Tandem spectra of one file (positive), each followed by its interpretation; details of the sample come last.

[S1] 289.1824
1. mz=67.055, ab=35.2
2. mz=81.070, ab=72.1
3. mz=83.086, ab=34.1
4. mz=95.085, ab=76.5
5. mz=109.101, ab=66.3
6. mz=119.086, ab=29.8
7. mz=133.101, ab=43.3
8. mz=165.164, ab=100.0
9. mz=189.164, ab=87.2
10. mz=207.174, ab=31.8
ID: Tentative formulas, best first: C15H29O3S+ 0.55. If C15H29O3S+: fragments: 207.174 C14H23O+, 189.164 C14H21+, 165.164 C12H21+, 133.101 C10H13+, 119.086 C9H11+, 109.101 C8H13+, 95.085 C7H11+, 83.086 C6H11+, 81.070 C6H9+, 67.055 C5H7+. RT = 4.7 min

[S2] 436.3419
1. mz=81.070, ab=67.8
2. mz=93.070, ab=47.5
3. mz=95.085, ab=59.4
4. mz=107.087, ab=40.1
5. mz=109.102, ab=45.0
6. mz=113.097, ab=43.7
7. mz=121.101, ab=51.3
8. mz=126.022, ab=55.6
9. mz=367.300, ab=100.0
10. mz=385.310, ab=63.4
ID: Ion formula probably C26H46NO4+. RT = 5.0 min

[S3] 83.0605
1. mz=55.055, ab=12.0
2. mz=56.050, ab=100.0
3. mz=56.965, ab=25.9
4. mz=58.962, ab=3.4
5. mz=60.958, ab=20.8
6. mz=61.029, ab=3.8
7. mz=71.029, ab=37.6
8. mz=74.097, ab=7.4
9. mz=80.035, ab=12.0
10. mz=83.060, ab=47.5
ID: [M+H]+ of C4H6N2; best candidate, uncertain: Fomepizole, Cc1cn[nH]c1. RT = 4.8 min

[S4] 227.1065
1. mz=91.054, ab=21.3, ann=C7H7+
2. mz=117.070, ab=37.6, ann=C9H9+
3. mz=121.065, ab=18.2, ann=C8H9O+
4. mz=123.044, ab=7.1, ann=C7H7O2+
5. mz=129.070, ab=6.8, ann=C10H9+ (loss of C5H6O2)
6. mz=143.086, ab=9.4, ann=C11H11+ (loss of C4H4O2)
7. mz=149.060, ab=30.3, ann=C9H9O2+ (loss of C6H6)
8. mz=167.085, ab=9.0, ann=C13H11+ (loss of C2H4O2)
9. mz=212.083, ab=7.1, ann=C14H12O2+•
10. mz=227.107, ab=100.0, ann=C15H15O2+ precursor
ID: [M+H]+ of C15H14O2; best candidate, uncertain: Pinosylvin methyl ether, COc1cc(O)cc(C=Cc2ccccc2)c1. Class: Stilbenes. RT = 4.9 min.
Structure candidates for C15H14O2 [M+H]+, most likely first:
Pinosylvin methyl ether, COc1cc(O)cc(C=Cc2ccccc2)c1 (0.65)
C=C1C(OC)=CC(=O)C1C=Cc1ccccc1 (0.04)
5-methoxy-2-[(E)-2-phenylethenyl]phenol, COc1ccc(C=Cc2ccccc2)c(O)c1 (0.03)
none of these (0.28)

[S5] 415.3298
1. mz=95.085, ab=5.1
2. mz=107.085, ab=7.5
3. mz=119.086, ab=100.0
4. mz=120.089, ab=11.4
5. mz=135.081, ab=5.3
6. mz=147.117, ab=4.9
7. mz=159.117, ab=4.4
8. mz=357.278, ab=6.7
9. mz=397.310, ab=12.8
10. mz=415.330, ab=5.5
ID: Tentative formulas, best first: C26H43N2O2+ 0.20. Small ions: 119.086 C9H11+, 107.085 C8H11+, 95.085 C7H11+. RT = 5.0 min

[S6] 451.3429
1. mz=60.045, ab=18.2
2. mz=81.070, ab=11.6, ann=C6H9+
3. mz=95.085, ab=10.5, ann=C7H11+
4. mz=121.101, ab=8.8, ann=C9H13+
5. mz=135.117, ab=10.5, ann=C10H15+
6. mz=161.132, ab=8.8, ann=C12H17+
7. mz=215.179, ab=12.2, ann=C16H23+
8. mz=339.268, ab=14.0, ann=C24H35O+
9. mz=357.278, ab=100.0, ann=C24H37O2+ (loss of C3H10O3)
10. mz=358.282, ab=14.8
ID: Tentatively CC(CCC(=O)OCCCO)C1CCC2C3C(O)CC4CC(O)CCC4(C)C3CCC12C or a related isomer (C27H46O5, [M+H]+). RT = 5.0 min

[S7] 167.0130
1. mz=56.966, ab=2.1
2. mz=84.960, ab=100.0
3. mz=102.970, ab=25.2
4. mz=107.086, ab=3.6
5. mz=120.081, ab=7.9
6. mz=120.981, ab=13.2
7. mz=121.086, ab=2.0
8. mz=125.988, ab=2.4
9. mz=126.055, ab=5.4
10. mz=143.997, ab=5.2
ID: Reads as inorganic or metal-containing ion. RT = 4.7 min

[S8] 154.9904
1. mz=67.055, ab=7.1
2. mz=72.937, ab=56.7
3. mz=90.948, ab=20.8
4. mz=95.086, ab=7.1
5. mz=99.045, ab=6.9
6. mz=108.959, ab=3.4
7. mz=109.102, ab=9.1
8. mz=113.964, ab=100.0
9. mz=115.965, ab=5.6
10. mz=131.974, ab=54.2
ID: Reads as inorganic or metal-containing ion. RT = 4.8 min

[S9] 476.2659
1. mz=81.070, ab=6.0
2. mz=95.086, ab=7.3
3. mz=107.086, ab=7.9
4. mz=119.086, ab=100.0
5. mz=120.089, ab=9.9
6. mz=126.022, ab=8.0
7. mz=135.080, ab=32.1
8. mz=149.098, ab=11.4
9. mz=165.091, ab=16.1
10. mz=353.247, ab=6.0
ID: Small ions: 119.086 C9H11+, 107.086 C8H11+, 95.086 C7H11+, 81.070 C6H9+. RT = 4.9 min

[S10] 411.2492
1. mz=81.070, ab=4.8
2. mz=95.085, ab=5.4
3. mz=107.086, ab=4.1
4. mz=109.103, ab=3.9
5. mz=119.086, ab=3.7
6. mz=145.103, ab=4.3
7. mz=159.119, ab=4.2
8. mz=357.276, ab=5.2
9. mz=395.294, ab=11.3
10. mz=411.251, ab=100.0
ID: Likely formula C24H36O4 ([M+Na]+, ion C24H36NaO4+). RT = 4.9 min

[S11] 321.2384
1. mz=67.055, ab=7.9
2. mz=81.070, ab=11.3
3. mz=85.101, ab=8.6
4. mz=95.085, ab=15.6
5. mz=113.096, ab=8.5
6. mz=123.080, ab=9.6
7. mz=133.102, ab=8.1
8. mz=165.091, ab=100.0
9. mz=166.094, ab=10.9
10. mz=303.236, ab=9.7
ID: Ion formula probably C18H34NaO3+. This ion alone may not settle the call. RT = 4.9 min

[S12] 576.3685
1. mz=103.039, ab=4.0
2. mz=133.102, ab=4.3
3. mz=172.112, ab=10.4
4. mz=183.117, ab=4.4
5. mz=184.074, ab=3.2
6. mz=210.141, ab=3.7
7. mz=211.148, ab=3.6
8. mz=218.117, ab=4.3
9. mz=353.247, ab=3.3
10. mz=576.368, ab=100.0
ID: Tentative formulas, best first: C36H50NO5+ 0.81. If C36H50NO5+: main product ions: 353.247 C24H33O2+, 218.117 C13H16NO2+, 211.148 C16H19+, 183.117 C14H15+, 172.112 C12H14N+, 133.102 C10H13+, 103.039 C4H7O3+. RT = 4.7 min

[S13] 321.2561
1. mz=81.070, ab=9.9, ann=C6H9+
2. mz=95.085, ab=13.0, ann=C7H11+
3. mz=105.070, ab=14.1, ann=C8H9+
4. mz=107.085, ab=8.2, ann=C8H11+
5. mz=109.101, ab=7.9, ann=C8H13+
6. mz=121.101, ab=8.7, ann=C9H13+
7. mz=131.086, ab=10.3, ann=C10H11+
8. mz=145.101, ab=7.9, ann=C11H13+
9. mz=159.117, ab=9.8, ann=C12H15+
10. mz=321.257, ab=100.0, ann=C24H33+ precursor
ID: Ion formula probably C24H33+. The call may need more than this one scan. RT = 5.0 min.
Structure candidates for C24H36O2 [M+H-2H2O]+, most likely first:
CC12CCC(O)CC1=CC(O)C1C2CCC2(C)C(C3=CCCC3)CCC12 (0.20)
CC#CC(C)(O)C1CCC2C3CC=C4CC(O)CCC4(C)C3CCC21C (0.04)
CC12CCC(C3=CCCC3)CC1=CC(O)C1C2CCC2(C)C(O)CCC12 (0.04)
none of these (0.72)

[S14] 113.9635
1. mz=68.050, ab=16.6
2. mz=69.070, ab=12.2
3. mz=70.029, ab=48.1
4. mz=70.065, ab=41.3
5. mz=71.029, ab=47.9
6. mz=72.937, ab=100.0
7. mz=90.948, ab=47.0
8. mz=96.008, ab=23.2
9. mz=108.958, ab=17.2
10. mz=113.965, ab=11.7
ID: Likely iron adduct ion: FeC2H4NO+. A better scan would help confirm this. RT = 5.0 min

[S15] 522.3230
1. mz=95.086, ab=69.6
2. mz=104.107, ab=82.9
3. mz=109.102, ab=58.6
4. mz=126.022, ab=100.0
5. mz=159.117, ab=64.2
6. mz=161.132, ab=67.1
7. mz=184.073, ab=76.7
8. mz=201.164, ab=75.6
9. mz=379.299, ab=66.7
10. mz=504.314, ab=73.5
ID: Tentative formulas, best first: C29H48NO5S+ 0.74. If C29H48NO5S+: assigned ions: 504.314 C29H46NO4S+, 379.299 C27H39O+, 201.164 C15H21+, 161.132 C12H17+, 159.117 C12H15+, 126.022 C2H8NO3S+, 104.107 C5H14NO+, 95.086 C7H11+. Precursor loses H2O to 504.314. RT = 4.7 min

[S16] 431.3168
1. mz=69.034, ab=7.0, ann=C4H5O+
2. mz=107.085, ab=10.9, ann=C8H11+
3. mz=119.086, ab=100.0, ann=C9H11+
4. mz=120.089, ab=7.6
5. mz=129.055, ab=4.4, ann=C6H9O3+
6. mz=133.065, ab=13.9, ann=C9H9O+
7. mz=135.081, ab=35.4, ann=C9H11O+
8. mz=136.084, ab=2.9
9. mz=355.263, ab=4.2, ann=C24H35O2+ (loss of C3H8O2)
10. mz=413.305, ab=3.9
ID: Likely formula C27H42O4 ([M+H]+, ion C27H43O4+). RT = 4.8 min

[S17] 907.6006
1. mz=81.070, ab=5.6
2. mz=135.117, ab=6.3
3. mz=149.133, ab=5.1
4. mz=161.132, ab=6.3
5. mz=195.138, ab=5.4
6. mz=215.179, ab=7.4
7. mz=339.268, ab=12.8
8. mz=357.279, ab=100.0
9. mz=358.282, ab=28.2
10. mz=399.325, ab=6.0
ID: Small ions: 161.132 C12H17+, 149.133 C11H17+, 135.117 C10H15+, 81.070 C6H9+. RT = 5.1 min

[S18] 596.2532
1. mz=126.022, ab=100.0, ann=C2H8NO3S+
2. mz=199.148, ab=18.2, ann=C15H19+
3. mz=208.064, ab=30.8, ann=C7H14NO4S+
4. mz=209.132, ab=26.4, ann=C16H17+
5. mz=227.143, ab=27.2, ann=C16H19O+
6. mz=319.241, ab=35.5, ann=C24H31+
7. mz=337.252, ab=68.7, ann=C24H33O+
8. mz=462.267, ab=97.7
9. mz=463.270, ab=31.1
10. mz=464.283, ab=58.4, ann=C22H42NO9+
ID: Tentatively 3-Sulfocholyltaurine, CC(CCC(=O)NCCS(=O)(=O)O)C1CCC2C3C(O)CC4CC(OS(=O)(=O)O)CCC4(C)C3CC(O)C12C or a related isomer (C26H45NO10S2, [M+H]+). Class: Steroids and steroid derivatives. RT = 4.9 min.
Structure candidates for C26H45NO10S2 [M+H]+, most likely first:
3-Sulfocholyltaurine, CC(CCC(=O)NCCS(=O)(=O)O)C1CCC2C3C(O)CC4CC(OS(=O)(=O)O)CCC4(C)C3CC(O)C12C (0.18)
CC(CCC(=O)NCCS(=O)(=O)O)C1CCC2C3C(OS(=O)(=O)O)CC4CC(O)CCC4(C)C3CC(O)C12C (0.09)
CC(CCC(=O)NCCS(=O)(=O)O)C1CCC2C3C(OS(=O)(=O)O)C(O)C4CC(O)CCC4(C)C3CCC12C (0.05)
none of these (0.68)

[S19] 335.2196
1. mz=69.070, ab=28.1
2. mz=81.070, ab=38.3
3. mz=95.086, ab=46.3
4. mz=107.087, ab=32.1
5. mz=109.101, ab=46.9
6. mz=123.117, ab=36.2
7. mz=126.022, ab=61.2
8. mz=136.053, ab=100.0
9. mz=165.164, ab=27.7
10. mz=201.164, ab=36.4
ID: Small ions: 165.164 C12H21+, 123.117 C9H15+, 109.101 C8H13+, 95.086 C7H11+, 81.070 C6H9+, 69.070 C5H9+. RT = 4.7 min

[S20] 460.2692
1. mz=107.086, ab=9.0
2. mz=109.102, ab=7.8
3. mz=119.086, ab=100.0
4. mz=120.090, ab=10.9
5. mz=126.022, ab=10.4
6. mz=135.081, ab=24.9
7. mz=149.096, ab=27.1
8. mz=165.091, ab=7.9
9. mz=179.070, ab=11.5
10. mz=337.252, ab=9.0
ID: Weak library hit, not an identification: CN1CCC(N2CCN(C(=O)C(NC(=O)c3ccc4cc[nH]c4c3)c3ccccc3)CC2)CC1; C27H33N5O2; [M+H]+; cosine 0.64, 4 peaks. Small ions: 119.086 C9H11+, 107.086 C8H11+. RT = 5.1 min

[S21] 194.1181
1. mz=57.070, ab=5.4, ann=C4H9+
2. mz=58.066, ab=14.6, ann=C3H8N+
3. mz=81.070, ab=6.2, ann=C6H9+
4. mz=93.070, ab=5.2, ann=C7H9+
5. mz=109.101, ab=7.0, ann=C8H13+ (loss of C3H3NO2)
6. mz=135.044, ab=50.2, ann=C8H7O2+ (loss of C3H9N)
7. mz=135.117, ab=7.1, ann=C10H15+ (loss of CHNO2)
8. mz=136.048, ab=5.9
9. mz=149.133, ab=5.8
10. mz=194.118, ab=100.0, ann=C11H16NO2+ precursor
ID: Likely formula C11H16NO2 ([M]+, ion C11H16NO2+). RT = 4.7 min.
Structure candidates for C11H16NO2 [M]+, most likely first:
(4-carboxyphenyl)methyl-trimethylazanium, C[N+](C)(C)Cc1ccc(C(=O)O)cc1 (0.46)
none of these (0.54)

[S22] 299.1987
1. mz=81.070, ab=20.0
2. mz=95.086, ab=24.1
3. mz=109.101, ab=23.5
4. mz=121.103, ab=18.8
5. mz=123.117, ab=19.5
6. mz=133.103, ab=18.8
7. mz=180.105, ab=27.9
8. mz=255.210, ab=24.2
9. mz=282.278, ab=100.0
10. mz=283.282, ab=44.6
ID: Ion formula probably C20H27O2+. Much of the strong signal is not assigned to this ion. RT = 5.0 min

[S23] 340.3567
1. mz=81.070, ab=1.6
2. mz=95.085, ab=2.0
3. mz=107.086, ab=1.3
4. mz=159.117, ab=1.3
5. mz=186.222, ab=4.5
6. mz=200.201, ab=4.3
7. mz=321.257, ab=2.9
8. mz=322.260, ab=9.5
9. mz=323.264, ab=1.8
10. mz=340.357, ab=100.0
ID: Composition C22H46NO+; not identified further. RT = 5.0 min

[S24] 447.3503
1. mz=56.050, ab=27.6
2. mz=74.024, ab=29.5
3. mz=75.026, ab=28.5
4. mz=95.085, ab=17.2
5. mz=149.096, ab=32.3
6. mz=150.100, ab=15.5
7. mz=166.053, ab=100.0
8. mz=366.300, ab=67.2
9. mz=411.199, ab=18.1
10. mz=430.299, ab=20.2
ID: Small ions: 95.085 C7H11+, 74.024 C2H4NO2+, 56.050 C3H6N+. RT = 5.0 min

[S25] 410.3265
1. mz=81.070, ab=11.8, ann=C6H9+
2. mz=95.086, ab=11.9, ann=C7H11+
3. mz=121.101, ab=10.9, ann=C9H13+
4. mz=135.117, ab=13.1, ann=C10H15+
5. mz=147.117, ab=12.3, ann=C11H15+
6. mz=161.132, ab=11.8, ann=C12H17+
7. mz=175.148, ab=11.2, ann=C13H19+
8. mz=261.184, ab=9.8
9. mz=357.279, ab=100.0, ann=C24H37O2+ (loss of 2 H2O + NH3)
10. mz=358.282, ab=30.5
ID: Likely Deoxycholic acid, CC(CCC(=O)O)C1CCC2C3CCC4CC(O)CCC4(C)C3CC(O)C12C or a close isomer (C24H40O4, [M+NH4]+). RT = 4.7 min.
Structure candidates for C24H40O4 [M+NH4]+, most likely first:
Deoxycholic acid, CC(CCC(=O)O)C1CCC2C3CCC4CC(O)CCC4(C)C3CC(O)C12C (0.41)
Hyodeoxycholic acid, CC(CCC(=O)O)C1CCC2C3CC(O)C4CC(O)CCC4(C)C3CCC12C (0.08)
ChenoDeoxyCholic acid, CC(CCC(=O)O)C1CCC2C3C(O)CC4CC(O)CCC4(C)C3CCC12C (0.08)
CC(CCC(=O)O)C1CCC2C3CCC4CC(O)CCC4(C)C3C(O)CC12C (0.04)
11beta,12beta-Dihydroxy-5beta-cholan-24-oic Acid, CC(CCC(=O)O)C1CCC2C3CCC4CCCCC4(C)C3C(O)C(O)C12C (0.04)
none of these (0.35)

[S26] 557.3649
1. mz=81.070, ab=28.7, ann=C6H9+
2. mz=95.086, ab=31.7, ann=C7H11+
3. mz=120.081, ab=32.7, ann=C8H10N+
4. mz=161.135, ab=29.7, ann=C9H21S+
5. mz=166.089, ab=41.3, ann=C6H16NO2S+
6. mz=201.167, ab=37.0, ann=C12H25S+
7. mz=379.299, ab=35.8
8. mz=504.314, ab=100.0, ann=C29H46NO4S+ (loss of 2 H2O + NH3)
9. mz=505.315, ab=41.4
10. mz=506.329, ab=49.1
ID: Likely formula C29H49NO6S ([M+NH4]+, ion C29H53N2O6S+). Class: Steroids and steroid derivatives. RT = 4.7 min

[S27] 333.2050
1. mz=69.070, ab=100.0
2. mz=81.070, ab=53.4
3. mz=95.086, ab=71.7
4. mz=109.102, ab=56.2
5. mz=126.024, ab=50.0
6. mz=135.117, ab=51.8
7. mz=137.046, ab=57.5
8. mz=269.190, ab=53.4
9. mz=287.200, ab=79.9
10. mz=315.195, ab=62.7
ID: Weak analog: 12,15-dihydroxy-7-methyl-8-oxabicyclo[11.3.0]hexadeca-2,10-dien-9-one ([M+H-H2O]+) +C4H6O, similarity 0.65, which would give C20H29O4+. Precursor loses H2O to 315.195, CH2O2 to 287.200, CH2O2 + H2O to 269.190. Small ions: 135.117 C10H15+, 95.086 C7H11+, 81.070 C6H9+, 69.070 C5H9+. RT = 4.8 min

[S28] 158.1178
1. mz=55.935, ab=12.8
2. mz=56.050, ab=21.5, ann=C3H6N+
3. mz=69.070, ab=18.3, ann=C5H9+ (loss of C3H7NO2)
4. mz=86.096, ab=46.0, ann=C5H12N+ (loss of C3H4O2)
5. mz=102.055, ab=19.3, ann=C4H8NO2+ (loss of C4H8)
6. mz=112.076, ab=11.1, ann=C6H10NO+ (loss of C2H6O)
7. mz=112.112, ab=100.0, ann=C7H14N+ (loss of CH2O2)
8. mz=128.951, ab=15.2
9. mz=146.961, ab=11.6
10. mz=158.120, ab=21.5
ID: Likely formula C8H15NO2 ([M+H]+, ion C8H16NO2+). RT = 5.0 min.
Structure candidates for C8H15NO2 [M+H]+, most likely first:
2-methyl-4-(2-methylpropyl)-1,3-oxazolidin-5-one, CC(C)CC1NC(C)OC1=O (0.09)
2-(ethenylamino)-4-methylpentanoic acid, C=CNC(CC(C)C)C(=O)O (0.05)
none of these (0.86)

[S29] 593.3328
1. mz=124.076, ab=9.0, ann=C7H10NO+
2. mz=126.022, ab=8.4
3. mz=180.102, ab=100.0, ann=C10H14NO2+
4. mz=181.105, ab=9.3
5. mz=303.169, ab=44.0, ann=C17H23N2O3+
6. mz=304.173, ab=7.8
7. mz=335.236, ab=10.4, ann=C24H31O+
8. mz=344.172, ab=6.4
9. mz=460.252, ab=5.4
10. mz=478.263, ab=7.3
ID: [M+H]+ of C33H44N4O6; best candidate, uncertain: Urobilinogen, CCC1=C(C)C(Cc2[nH]c(Cc3[nH]c(CC4NC(=O)C(C)=C4CC)c(C)c3CCC(=O)O)c(CCC(=O)O)c2C)NC1=O. Class: Tetrapyrroles and derivatives. RT = 4.7 min.
Structure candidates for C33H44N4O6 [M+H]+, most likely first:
Urobilinogen, CCC1=C(C)C(Cc2[nH]c(Cc3[nH]c(CC4NC(=O)C(C)=C4CC)c(C)c3CCC(=O)O)c(CCC(=O)O)c2C)NC1=O (0.61)
CCC1=C(C)C(Cc2[nH]c(Cc3[nH]c(CC4NC(=O)C(CC)=C4C)c(C)c3CCC(=O)O)c(CCC(=O)O)c2C)NC1=O (0.09)
none of these (0.30)

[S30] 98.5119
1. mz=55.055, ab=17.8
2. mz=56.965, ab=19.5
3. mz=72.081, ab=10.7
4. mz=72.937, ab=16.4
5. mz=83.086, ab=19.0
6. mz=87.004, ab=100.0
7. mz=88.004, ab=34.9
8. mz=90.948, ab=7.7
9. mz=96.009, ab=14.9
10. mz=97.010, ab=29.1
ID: Unassigned. RT = 5.1 min

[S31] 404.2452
1. mz=81.070, ab=23.5, ann=C6H9+
2. mz=95.085, ab=28.9, ann=C7H11+
3. mz=109.101, ab=13.5, ann=C8H13+
4. mz=121.101, ab=10.6, ann=C9H13+
5. mz=126.022, ab=40.2, ann=C2H8NO3S+
6. mz=279.231, ab=100.0, ann=C18H31O2+
7. mz=280.234, ab=21.1
8. mz=325.252, ab=18.9
9. mz=371.258, ab=27.9
10. mz=404.246, ab=12.9, ann=C20H38NO5S+ precursor
ID: Ion formula probably C20H38NO5S+. RT = 4.9 min

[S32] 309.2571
1. mz=107.086, ab=7.0, ann=C8H11+
2. mz=145.101, ab=51.9, ann=C11H13+
3. mz=147.117, ab=7.7, ann=C11H15+
4. mz=149.133, ab=18.9, ann=C11H17+
5. mz=199.148, ab=9.1, ann=C15H19+
6. mz=201.164, ab=10.4, ann=C15H21+
7. mz=213.164, ab=7.4, ann=C16H21+ (loss of C7H12)
8. mz=215.179, ab=9.3, ann=C16H23+ (loss of C7H10)
9. mz=227.179, ab=7.5, ann=C17H23+ (loss of C6H10)
10. mz=309.257, ab=100.0, ann=C23H33+ precursor
ID: Ion formula probably C23H33+. RT = 4.8 min

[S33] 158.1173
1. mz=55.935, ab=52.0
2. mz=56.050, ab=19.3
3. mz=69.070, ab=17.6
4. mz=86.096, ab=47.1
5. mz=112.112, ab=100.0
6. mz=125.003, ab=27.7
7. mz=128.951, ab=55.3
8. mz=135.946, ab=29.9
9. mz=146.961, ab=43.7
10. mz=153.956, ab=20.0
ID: Likely formula C8H15NO2 ([M+H]+, ion C8H16NO2+). Much of the strong signal is not assigned to this ion. RT = 4.7 min

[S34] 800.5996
1. mz=337.252, ab=21.2, ann=C24H33O+
2. mz=339.268, ab=12.2, ann=C24H35O+
3. mz=355.263, ab=68.9, ann=C24H35O2+
4. mz=356.266, ab=18.9
5. mz=357.278, ab=100.0, ann=C24H37O2+
6. mz=373.273, ab=48.4, ann=C24H37O3+
7. mz=374.277, ab=13.1
8. mz=391.284, ab=8.6, ann=C24H39O4+
9. mz=408.311, ab=30.8, ann=C24H42NO4+
10. mz=409.314, ab=8.9
ID: Ion formula probably C48H82NO8+. This ion alone may not settle the call. RT = 5.0 min

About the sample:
Organism: Mus musculus
MS platform: Q-Exactive
Preparation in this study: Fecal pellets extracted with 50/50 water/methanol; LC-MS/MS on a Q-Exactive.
Latitude and longitude as deposited: 32.84 N, 117.26 W
Material: feces
Treatment: room air control
Genotype: LDLR knockout
Medium: high-fat diet
Cage: 11
Dose: 4 weeks
Extract: 50/50 water/methanol
Setting: On counter
Time: collection 6
Study: Mouse Fecal Metabolites
